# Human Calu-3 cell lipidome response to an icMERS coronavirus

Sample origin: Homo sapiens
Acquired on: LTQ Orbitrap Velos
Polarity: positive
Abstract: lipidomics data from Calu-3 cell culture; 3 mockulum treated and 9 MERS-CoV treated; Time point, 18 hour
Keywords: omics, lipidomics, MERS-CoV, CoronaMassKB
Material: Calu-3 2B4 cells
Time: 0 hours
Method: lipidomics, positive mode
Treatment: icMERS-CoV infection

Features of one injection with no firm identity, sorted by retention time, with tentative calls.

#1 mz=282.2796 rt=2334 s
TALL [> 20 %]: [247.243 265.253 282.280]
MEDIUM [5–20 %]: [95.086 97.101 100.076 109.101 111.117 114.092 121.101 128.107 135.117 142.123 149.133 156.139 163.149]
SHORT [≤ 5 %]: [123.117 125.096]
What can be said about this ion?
Tentatively the lipid FA 18:1 amide (C18H35NO, [M+H]+). Confidence 0.61.
Assigned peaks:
  95.086 = C7H11+
  97.101 = C7H13+
  100.076 = C5H10NO+
  109.101 = C8H13+
  111.117 = C8H15+
  114.092 = C6H12NO+
  121.101 = C9H13+
  123.117 = C9H15+
  125.096 = C8H13O+
  128.107 = C7H14NO+
  135.117 = C10H15+
  142.123 = C8H16NO+
  149.133 = C11H17+
  156.139 = C9H18NO+
  247.243 = C18H31+ (H2O + NH3 lost)
  265.253 = C18H33O+ (NH3 lost)
  282.280 = C18H36NO+ (precursor)

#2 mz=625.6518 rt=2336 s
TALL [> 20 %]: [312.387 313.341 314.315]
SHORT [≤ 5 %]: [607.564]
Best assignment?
Ion formula probably C40H83N2O2+. What was isolated is the M+2 isotope of that ion.

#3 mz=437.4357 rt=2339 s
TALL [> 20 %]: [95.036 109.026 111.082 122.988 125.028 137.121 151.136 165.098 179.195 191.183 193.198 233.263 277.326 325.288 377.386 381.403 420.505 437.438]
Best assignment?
The ion is C29H57O2+. A better scan would help confirm this. Much of the strong signal is not assigned to this ion.

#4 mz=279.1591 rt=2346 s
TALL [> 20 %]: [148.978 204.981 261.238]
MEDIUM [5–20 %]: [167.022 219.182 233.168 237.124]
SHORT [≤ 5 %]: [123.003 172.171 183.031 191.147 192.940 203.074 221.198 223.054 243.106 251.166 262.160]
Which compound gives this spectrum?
The ion is C16H23O4+. A better scan would help confirm this. Much of the strong signal is not assigned to this ion.

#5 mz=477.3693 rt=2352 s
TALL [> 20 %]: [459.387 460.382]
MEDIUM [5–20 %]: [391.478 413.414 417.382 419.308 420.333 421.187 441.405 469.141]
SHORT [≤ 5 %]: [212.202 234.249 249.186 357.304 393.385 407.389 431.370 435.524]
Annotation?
The ion is C28H49N2O4+. A better scan would help confirm this. Much of the strong signal is not assigned to this ion.

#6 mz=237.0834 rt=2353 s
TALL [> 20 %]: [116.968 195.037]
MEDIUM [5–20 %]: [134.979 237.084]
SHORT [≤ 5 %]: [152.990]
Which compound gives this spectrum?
Reads as calcium adduct ion (CaC8H21O3S+). Confidence 0.93.

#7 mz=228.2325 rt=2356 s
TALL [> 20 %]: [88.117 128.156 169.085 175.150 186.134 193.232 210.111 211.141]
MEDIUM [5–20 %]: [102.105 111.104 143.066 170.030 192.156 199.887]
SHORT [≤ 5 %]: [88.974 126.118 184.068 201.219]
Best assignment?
Ion formula probably C14H30NO+. A better scan would help confirm this. Much of the strong signal is not assigned to this ion.

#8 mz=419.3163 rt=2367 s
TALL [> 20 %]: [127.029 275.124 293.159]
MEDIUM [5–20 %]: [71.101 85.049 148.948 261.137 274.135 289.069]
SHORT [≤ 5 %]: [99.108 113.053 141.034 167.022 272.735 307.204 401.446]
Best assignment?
Ion formula probably C26H43O4+. A better scan would help confirm this. Much of the strong signal is not assigned to this ion.
